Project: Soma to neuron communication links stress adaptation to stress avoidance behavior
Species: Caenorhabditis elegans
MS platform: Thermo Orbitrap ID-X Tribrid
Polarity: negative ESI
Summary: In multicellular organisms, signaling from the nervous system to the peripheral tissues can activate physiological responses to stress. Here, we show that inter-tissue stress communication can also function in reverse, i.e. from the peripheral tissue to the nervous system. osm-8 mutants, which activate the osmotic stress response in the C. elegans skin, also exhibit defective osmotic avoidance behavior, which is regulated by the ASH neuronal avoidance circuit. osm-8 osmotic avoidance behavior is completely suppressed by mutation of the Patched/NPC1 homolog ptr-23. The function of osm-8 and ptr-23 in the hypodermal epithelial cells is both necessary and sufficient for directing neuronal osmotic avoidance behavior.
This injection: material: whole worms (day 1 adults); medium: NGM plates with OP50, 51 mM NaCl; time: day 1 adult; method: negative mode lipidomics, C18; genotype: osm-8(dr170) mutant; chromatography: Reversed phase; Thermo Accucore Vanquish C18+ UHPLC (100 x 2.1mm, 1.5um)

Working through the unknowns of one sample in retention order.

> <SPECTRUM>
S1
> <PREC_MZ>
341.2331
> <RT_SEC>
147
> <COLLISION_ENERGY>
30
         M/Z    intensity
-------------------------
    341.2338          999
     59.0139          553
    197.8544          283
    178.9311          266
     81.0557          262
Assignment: Ion formula probably C19H33O5-. The spectrum may be mixed.

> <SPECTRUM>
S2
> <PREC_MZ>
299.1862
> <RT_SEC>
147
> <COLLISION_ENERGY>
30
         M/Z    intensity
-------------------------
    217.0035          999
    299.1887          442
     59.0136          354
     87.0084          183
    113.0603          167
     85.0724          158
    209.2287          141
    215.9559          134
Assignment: Ion formula probably C16H27O5-. A better scan would help confirm this. The spectrum may be mixed.

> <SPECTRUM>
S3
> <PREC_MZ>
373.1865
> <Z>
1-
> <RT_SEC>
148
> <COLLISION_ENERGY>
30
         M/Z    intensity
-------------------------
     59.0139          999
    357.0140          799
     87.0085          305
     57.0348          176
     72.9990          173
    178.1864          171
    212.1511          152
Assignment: Ion formula probably C18H29O8-. A better scan would help confirm this. The spectrum may be mixed.

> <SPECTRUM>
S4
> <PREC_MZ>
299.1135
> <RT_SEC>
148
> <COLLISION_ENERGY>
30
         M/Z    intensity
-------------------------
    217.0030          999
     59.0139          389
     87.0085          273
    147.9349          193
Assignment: Ion formula C14H19O7-; adduct and structure open. Another ion of the same compound would help confirm this. The spectrum may be mixed.

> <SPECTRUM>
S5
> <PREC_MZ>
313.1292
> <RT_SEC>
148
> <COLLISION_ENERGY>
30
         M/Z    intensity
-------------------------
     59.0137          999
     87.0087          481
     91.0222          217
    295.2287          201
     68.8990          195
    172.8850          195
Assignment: Ion formula C15H21O7-; adduct and structure open. A better scan would help confirm this. The spectrum may be mixed.

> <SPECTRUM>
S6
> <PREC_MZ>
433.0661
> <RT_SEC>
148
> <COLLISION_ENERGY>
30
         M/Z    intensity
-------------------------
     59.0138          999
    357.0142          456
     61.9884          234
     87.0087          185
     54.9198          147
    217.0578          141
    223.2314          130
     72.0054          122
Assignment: Unknown. The spectrum may be mixed.

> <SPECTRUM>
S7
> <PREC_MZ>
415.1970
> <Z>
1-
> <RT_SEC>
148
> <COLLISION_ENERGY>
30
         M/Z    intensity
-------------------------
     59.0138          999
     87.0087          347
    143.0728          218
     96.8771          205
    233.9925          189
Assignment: Assigned ions: 87.0087 C3H3O3-, 59.0138 C2H3O2-. Ion formula probably C20H31O9-. The spectrum may be mixed.

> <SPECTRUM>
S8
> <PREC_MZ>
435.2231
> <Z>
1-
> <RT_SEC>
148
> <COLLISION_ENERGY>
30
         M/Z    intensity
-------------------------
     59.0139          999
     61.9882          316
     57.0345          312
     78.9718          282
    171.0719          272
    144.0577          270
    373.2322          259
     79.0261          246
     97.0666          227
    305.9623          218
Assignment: Ion formula probably C20H35O10-. A better scan would help confirm this.
